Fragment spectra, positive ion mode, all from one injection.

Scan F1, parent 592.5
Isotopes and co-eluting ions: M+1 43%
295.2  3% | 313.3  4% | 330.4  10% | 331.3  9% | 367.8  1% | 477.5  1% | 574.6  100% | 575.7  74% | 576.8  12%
Likely inorganic or metal-containing ion. Estimated probability 0.65. tR 101.3 min. Energy setting: 35.

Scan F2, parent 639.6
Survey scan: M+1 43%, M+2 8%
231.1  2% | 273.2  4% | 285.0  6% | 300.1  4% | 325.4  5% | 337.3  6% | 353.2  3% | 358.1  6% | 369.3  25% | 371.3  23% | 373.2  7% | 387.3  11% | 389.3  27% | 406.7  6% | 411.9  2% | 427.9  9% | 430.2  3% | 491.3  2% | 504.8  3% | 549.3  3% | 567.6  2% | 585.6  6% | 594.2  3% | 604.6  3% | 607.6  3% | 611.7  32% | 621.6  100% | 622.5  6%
Best ion formula, uncertain: C39H75O6+. tR 101.4 min. Energy setting: 35.

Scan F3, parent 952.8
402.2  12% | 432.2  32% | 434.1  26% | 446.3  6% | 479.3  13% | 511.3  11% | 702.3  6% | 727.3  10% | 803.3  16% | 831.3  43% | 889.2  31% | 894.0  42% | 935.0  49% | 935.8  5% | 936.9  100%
Best ion formula, uncertain: C62H111O6+. What was isolated is the M+1 isotope of that ion. The spectrum may be mixed. tR 101.3 min. Energy setting: 35.

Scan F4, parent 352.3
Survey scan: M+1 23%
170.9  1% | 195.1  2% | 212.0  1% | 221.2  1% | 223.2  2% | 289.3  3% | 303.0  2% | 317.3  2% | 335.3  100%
Best ion formula, uncertain: C22H42NO2+. A better scan would help confirm this. tR 102.7 min. Energy setting: 35.

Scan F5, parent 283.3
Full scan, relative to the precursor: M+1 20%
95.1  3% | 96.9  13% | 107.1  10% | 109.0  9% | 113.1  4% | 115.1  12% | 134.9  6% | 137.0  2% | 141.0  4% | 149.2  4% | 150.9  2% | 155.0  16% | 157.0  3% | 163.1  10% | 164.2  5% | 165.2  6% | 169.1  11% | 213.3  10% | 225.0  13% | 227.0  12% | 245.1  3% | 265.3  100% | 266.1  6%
Best ion formula, uncertain: C18H35O2+. A better scan would help confirm this. tR 99.7 min. Energy setting: 35.

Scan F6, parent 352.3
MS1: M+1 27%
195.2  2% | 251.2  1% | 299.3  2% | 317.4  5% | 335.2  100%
Best ion formula, uncertain: C22H42NO2+. A better scan would help confirm this. tR 102.6 min. Energy setting: 35.

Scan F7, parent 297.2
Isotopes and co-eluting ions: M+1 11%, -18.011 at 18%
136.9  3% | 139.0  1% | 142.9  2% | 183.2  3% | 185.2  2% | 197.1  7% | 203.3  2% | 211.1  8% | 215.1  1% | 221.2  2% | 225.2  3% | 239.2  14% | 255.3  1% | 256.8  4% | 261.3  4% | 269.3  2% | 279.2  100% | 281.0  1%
Best ion formula, uncertain: C18H33O3+. A better scan would help confirm this. tR 99.8 min. Energy setting: 35.

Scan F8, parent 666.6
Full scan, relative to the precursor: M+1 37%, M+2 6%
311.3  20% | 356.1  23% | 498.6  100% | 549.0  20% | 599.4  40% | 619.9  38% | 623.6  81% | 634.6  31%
Likely inorganic or metal-containing ion. Estimated probability 0.65. tR 101.8 min. Energy setting: 35.

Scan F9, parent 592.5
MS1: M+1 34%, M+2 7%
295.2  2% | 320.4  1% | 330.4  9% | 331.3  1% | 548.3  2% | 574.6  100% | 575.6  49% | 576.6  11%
Likely inorganic or metal-containing ion. Estimated probability 0.65. tR 101.3 min. Energy setting: 35.

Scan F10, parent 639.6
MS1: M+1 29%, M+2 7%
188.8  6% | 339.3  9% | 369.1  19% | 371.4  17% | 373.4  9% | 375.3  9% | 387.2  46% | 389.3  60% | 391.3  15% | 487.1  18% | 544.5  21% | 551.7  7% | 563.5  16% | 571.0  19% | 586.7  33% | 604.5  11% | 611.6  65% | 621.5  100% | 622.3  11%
Best ion formula, uncertain: C39H75O6+. Another ion of the same compound would help confirm this. tR 99.7 min. Energy setting: 35.

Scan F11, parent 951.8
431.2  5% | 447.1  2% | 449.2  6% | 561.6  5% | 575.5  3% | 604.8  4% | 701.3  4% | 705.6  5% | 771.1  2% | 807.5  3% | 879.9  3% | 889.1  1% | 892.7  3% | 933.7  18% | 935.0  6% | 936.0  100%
Best ion formula, uncertain: C62H111O6+. A better scan would help confirm this. The spectrum may be mixed. tR 101.5 min. Energy setting: 35.

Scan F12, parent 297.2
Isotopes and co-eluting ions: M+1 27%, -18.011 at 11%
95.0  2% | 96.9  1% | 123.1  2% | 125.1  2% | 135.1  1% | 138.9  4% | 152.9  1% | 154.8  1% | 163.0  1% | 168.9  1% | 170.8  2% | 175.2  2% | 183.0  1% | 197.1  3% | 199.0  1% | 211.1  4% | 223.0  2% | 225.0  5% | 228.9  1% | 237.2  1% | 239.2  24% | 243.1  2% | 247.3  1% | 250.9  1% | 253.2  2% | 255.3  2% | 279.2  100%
Best ion formula, uncertain: C18H33O3+. A better scan would help confirm this. tR 99.9 min. Energy setting: 35.

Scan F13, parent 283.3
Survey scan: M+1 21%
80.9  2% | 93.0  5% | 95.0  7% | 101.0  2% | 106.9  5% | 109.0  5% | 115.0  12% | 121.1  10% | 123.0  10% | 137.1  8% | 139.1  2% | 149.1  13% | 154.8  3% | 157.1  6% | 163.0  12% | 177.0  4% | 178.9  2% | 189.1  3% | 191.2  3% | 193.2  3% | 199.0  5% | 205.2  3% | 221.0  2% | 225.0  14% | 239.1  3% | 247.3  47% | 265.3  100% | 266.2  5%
Best ion formula, uncertain: C18H35O2+. A better scan would help confirm this. tR 99.7 min. Energy setting: 35.

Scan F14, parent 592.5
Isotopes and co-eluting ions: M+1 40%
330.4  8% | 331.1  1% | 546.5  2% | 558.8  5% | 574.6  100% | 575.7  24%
Likely inorganic or metal-containing ion. Estimated probability 0.65. tR 101.1 min. Energy setting: 35.

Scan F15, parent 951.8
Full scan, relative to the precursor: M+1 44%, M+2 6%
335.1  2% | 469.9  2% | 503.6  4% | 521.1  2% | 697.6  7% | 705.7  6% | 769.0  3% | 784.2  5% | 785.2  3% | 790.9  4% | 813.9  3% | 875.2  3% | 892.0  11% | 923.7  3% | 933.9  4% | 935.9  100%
Best ion formula, uncertain: C62H111O6+. A better scan would help confirm this. tR 101.6 min. Energy setting: 35.

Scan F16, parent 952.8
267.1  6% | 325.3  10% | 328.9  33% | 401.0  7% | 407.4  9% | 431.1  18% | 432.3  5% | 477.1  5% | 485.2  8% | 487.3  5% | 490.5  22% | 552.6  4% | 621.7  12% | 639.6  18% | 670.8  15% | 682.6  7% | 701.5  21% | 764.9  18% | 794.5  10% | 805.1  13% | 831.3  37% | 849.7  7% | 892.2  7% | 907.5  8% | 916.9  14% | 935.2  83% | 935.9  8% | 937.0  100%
Best ion formula, uncertain: C62H111O6+. What was isolated is the M+1 isotope of that ion. The spectrum may be mixed. tR 101.4 min. Energy setting: 35.

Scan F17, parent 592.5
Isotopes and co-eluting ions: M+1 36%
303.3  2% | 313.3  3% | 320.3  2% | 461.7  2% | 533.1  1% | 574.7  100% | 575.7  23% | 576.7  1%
Likely inorganic or metal-containing ion. Estimated probability 0.65. tR 101.1 min. Energy setting: 35.

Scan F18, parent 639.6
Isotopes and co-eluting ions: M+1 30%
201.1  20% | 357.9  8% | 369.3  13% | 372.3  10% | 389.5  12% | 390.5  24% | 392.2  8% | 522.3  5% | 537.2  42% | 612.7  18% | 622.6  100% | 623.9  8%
Best ion formula, uncertain: C39H75O6+. tR 99.8 min. Energy setting: 35.

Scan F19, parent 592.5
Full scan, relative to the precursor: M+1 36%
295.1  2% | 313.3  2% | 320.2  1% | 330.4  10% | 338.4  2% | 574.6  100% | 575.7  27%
Likely inorganic or metal-containing ion. Estimated probability 0.80. tR 101.2 min. Energy setting: 35.

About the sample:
Instrument: LTQ-FT (Thermo Fisher Scientific)
Run details: a blank or control run
Data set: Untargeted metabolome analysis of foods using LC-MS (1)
